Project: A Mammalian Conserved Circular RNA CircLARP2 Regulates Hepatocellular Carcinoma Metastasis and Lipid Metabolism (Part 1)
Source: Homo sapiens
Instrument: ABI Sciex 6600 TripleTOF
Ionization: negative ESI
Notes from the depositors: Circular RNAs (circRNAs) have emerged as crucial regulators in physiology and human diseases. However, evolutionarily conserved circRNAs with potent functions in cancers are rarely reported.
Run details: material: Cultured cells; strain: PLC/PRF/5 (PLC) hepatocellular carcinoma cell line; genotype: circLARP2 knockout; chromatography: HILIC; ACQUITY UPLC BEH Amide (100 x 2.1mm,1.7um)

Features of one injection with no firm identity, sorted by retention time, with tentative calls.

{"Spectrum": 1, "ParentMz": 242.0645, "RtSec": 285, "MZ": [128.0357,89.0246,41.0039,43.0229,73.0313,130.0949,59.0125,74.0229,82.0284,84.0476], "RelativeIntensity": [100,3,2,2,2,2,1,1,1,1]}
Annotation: Likely formula C7H13NO4 ([M-H+HCOONa]-, ion C8H13NNaO6-). This ion alone may not settle the call. Estimated probability 0.78.

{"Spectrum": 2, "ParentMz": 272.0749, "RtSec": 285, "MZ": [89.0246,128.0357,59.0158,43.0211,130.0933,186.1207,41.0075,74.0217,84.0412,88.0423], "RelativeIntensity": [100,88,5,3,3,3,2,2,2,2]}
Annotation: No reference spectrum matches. Formula: undetermined. Small ions: 128.0357 C5H6NO3-, 89.0246 C3H5O3-. Commonly read as 89.0246 (lactate), though other structures fit.

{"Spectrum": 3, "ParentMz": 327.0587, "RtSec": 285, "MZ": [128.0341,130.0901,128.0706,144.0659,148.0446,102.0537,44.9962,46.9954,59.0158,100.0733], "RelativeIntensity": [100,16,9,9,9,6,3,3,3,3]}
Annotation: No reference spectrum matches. Ranked ion formulas (unconfirmed): C12H15N4O3S2- (74% of fragment height). Small ions: 144.0659 C6H10NO3-.

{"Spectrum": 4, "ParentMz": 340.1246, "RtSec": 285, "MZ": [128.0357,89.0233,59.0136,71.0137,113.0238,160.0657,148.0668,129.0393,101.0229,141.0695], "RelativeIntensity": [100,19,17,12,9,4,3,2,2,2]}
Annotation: Likely formula C12H23NO10 ([M-H]-, ion C12H22NO10-). Estimated probability 0.71.
Ranked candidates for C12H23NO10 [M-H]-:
- Trehalosamine, NC1C(OC2OC(CO)C(O)C(O)C2O)OC(CO)C(O)C1O: 0.06
- NC(C=O)C(OC1OC(CO)C(O)C(O)C1O)C(O)C(O)CO: 0.05
- none of these: 0.89

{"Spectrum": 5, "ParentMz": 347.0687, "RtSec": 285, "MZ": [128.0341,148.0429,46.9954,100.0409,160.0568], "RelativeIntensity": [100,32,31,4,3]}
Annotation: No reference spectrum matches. Ranked ion formulas (unconfirmed): C16H15N2O5S- (100% of fragment height).

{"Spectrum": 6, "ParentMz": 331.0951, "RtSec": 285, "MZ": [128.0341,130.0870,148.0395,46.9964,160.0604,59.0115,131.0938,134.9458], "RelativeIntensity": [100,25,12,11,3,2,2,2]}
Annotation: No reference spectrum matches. Ranked ion formulas (unconfirmed): C13H19N2O6S- (85% of fragment height).

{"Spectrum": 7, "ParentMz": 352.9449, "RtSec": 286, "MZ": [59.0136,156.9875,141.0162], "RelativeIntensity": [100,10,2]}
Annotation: Reads as salt cluster ion (C6H12O10PK2-). This scan alone may not settle the call. Estimated probability 0.92.

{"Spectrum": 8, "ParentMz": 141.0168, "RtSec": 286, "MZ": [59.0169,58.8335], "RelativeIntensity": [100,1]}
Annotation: Reads as salt cluster ion (C4H6O4Na-). This scan alone may not settle the call. Estimated probability 0.95.

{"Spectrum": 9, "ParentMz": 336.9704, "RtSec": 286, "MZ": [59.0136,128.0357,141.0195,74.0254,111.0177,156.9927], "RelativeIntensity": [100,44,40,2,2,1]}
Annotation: Reads as salt cluster ion (C8H12O8NaK2-). Estimated probability 0.82.

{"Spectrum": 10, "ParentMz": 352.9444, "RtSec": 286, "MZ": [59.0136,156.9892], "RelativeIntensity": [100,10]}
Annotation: Reads as salt cluster ion (C6H12O10PK2-). Estimated probability 0.96.

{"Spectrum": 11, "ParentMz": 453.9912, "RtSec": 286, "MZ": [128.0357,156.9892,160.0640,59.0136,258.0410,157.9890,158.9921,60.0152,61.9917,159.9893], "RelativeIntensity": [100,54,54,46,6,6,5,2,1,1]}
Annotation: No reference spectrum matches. Formula: undetermined. Small ions: 128.0357 C5H6NO3-, 59.0136 C2H3O2-.

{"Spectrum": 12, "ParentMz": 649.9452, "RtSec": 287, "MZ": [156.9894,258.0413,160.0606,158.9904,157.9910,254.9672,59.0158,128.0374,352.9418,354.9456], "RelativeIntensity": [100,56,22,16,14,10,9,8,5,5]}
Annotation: Reads as salt cluster ion (C14H15NO12F6Na3K2-). Estimated probability 0.68.

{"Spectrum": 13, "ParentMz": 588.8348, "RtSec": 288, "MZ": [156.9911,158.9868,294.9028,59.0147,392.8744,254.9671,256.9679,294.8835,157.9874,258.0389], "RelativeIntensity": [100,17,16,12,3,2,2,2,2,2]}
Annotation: Reads as salt cluster ion (C8H7O14ClF3Na4K2-). Estimated probability 0.64.

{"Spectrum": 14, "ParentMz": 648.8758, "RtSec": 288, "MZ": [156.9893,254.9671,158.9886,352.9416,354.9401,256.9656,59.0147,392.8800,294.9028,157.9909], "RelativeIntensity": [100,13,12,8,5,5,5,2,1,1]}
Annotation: Reads as salt cluster ion (C11H13O18Na6K2-). Estimated probability 0.74.

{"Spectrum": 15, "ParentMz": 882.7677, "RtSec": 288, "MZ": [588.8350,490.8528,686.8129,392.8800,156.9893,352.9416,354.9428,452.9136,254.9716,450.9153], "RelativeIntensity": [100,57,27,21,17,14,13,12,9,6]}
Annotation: Reads as salt cluster ion (C12H12O24ClNa10K2-). Estimated probability 0.53.

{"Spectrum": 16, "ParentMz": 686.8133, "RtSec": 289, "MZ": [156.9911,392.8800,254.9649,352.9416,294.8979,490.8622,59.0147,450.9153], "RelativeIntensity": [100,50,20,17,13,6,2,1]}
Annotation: Likely inorganic or metal-containing ion. This scan alone may not settle the call. Estimated probability 0.78.

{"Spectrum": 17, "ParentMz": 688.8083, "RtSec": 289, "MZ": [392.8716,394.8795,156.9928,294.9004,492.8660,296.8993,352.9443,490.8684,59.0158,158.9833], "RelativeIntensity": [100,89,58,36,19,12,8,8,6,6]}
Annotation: Likely inorganic or metal-containing ion. This scan alone may not settle the call. Estimated probability 0.78.

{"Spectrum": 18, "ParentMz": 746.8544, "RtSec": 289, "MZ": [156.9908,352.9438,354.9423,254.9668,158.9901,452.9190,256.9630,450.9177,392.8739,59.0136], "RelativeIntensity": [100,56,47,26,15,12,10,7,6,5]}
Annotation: Reads as salt cluster ion (C11H16O22PNa6K2-). Estimated probability 0.61.

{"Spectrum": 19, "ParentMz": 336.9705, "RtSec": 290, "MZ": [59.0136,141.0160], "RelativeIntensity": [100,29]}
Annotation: Reads as salt cluster ion (C8H12O8NaK2-). Estimated probability 0.82.

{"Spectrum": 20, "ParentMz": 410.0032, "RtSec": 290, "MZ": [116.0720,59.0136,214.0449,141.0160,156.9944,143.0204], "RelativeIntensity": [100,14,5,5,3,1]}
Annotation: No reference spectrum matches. Formula: undetermined. Small ions: 116.0720 C5H10NO2-, 59.0136 C2H3O2-.

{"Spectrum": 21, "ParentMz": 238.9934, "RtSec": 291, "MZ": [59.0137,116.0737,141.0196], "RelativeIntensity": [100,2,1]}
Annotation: Reads as salt cluster ion (C4H9O8PNa-). This scan alone may not settle the call. Estimated probability 0.95.

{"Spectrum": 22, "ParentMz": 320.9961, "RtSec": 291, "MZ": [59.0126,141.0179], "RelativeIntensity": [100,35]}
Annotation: Reads as salt cluster ion (C8H12O8Na2K-). Estimated probability 0.97.

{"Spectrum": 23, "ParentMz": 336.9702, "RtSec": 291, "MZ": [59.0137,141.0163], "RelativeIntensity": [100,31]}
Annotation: Reads as salt cluster ion (C8H12O8NaK2-). Estimated probability 0.82.

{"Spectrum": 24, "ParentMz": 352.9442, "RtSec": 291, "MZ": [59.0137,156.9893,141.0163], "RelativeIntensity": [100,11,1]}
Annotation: Reads as salt cluster ion (C6H12O10PK2-). This scan alone may not settle the call. Estimated probability 0.92.

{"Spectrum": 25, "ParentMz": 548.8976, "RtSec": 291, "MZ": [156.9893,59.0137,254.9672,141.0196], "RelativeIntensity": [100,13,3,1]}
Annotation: Reads as salt cluster ion (C6H8O14F6P2Na3-). Estimated probability 0.84.

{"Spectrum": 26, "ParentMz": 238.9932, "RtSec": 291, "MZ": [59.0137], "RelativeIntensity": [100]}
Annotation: Reads as salt cluster ion (C4H9O8PNa-). This scan alone may not settle the call. Estimated probability 0.95.

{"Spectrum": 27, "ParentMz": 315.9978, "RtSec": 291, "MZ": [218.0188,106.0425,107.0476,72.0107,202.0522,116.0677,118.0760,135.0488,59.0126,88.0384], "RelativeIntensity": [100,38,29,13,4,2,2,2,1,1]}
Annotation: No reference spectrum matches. Ranked ion formulas (unconfirmed): C10H11N3O3PS2- (72% of fragment height). Top candidate: [M-H]- of C10H12N3O3PS2.

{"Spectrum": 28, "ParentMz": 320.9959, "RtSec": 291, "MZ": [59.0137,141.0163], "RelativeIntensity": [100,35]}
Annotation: Reads as salt cluster ion (C8H12O8Na2K-). Estimated probability 0.97.

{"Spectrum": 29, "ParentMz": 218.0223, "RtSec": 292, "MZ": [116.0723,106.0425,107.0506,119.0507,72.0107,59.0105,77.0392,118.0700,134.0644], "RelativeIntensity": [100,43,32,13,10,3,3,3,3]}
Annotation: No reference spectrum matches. Formula: undetermined. Small ions: 107.0506 C7H7O-.

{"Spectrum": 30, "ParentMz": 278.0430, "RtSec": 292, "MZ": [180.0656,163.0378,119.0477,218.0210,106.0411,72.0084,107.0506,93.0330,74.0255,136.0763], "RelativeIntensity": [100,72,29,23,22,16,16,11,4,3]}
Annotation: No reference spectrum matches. Formula: undetermined. Neutral losses: C2H4O2 to 218.0210, H3PO4 to 180.0656. Small ions: 107.0506 C7H7O-, 72.0084 C2H2NO2-.

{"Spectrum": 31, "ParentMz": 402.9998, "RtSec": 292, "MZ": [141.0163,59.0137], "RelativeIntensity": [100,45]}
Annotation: Reads as salt cluster ion (C8H15O12PNa3-). Estimated probability 0.97.

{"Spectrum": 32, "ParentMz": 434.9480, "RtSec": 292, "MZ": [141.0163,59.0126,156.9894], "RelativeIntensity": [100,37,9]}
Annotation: Reads as salt cluster ion (C8H15O12PNaK2-). Estimated probability 0.86.

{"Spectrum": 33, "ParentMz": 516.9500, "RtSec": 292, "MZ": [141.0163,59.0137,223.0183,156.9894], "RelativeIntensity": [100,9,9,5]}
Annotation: Reads as salt cluster ion (C10H18O14PNa2K2-). Estimated probability 0.90.

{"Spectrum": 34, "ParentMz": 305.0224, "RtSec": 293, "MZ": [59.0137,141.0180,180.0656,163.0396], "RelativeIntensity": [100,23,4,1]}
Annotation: Reads as salt cluster ion (C8H12O8Na3-). This scan alone may not settle the call. Estimated probability 0.94.
